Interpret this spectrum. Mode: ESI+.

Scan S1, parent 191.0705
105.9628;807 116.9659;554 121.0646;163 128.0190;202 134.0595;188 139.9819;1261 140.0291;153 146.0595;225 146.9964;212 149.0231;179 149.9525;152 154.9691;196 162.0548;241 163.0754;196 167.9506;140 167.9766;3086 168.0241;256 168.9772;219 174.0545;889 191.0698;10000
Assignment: Tentative composition C11H11O3+. This scan alone may not settle the call. RT = 1.8 min

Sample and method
Species: Alternaria
MS platform: Q Exactive
Preparation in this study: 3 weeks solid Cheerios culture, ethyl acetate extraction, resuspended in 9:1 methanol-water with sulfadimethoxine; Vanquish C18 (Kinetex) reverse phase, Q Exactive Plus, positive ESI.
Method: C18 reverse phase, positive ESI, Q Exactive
Time: 3 weeks
Material: fungal culture extract
Extract: ethyl acetate
Title: Chemical and Genetic Fungal Diversity
Repository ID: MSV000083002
